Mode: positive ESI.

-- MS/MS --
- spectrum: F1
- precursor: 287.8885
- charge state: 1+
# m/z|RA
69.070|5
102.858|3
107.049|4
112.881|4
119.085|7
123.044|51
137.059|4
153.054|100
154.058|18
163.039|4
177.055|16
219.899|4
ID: Formula: undetermined. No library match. Elutes at 872 s.

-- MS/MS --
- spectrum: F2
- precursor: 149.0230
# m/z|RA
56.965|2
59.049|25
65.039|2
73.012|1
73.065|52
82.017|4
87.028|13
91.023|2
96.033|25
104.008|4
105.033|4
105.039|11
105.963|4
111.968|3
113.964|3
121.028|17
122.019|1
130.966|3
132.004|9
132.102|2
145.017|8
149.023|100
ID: Best ion formula, uncertain: C8H5O3+. May be an in-source fragment. Elutes at 870 s.

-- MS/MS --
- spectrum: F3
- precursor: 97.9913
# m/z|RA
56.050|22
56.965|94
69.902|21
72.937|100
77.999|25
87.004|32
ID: Likely inorganic or metal-containing ion. A better scan would help confirm this. (p = 0.78). Elutes at 871 s.

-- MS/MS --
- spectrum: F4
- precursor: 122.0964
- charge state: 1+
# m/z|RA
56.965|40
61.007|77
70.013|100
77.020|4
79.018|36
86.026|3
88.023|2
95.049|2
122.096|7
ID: Best ion formula, uncertain: C8H12N+. The call may need more than this one scan. Much of the strong signal is not assigned to this ion. Elutes at 871 s.

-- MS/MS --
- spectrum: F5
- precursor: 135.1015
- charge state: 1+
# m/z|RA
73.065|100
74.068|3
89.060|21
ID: [M+H]+ of C6H14O3, probably 2-(2-Ethoxyethoxy)ethanol, CCOCCOCCO. (p = 0.80). Elutes at 870 s.
Fragment ions: 73.065 = C4H9O+ (*CCOCC); 89.060 = C4H9O2+
Possible structures for C6H14O3 [M+H]+ (probability): 2-(2-Ethoxyethoxy)ethanol, CCOCCOCCO: 80%; none of these: 20%

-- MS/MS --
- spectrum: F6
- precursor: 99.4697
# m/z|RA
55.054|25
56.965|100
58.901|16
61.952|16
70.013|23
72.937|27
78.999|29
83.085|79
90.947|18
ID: Formula: undetermined. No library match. Elutes at 869 s.

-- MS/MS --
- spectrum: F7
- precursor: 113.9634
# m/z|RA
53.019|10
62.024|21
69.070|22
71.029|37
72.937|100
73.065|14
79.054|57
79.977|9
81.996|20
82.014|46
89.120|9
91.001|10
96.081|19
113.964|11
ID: Formula: undetermined. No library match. Elutes at 870 s.

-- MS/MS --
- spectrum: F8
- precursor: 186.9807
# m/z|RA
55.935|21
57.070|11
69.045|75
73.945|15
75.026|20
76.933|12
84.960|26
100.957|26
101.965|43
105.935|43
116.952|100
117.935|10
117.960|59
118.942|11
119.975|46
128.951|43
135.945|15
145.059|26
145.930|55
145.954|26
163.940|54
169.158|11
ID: Likely inorganic or metal-containing ion. (p = 0.80). Elutes at 869 s.

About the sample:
Organisms in the study include: Aspergillaceae sp., Meruliaceae sp.
Acquired on: Q Exactive Plus
Material: unwetted wood shavings
Extract: 50/50 methanol/water
Title: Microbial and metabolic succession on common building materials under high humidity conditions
Keywords: metabolomics, built environment, wood
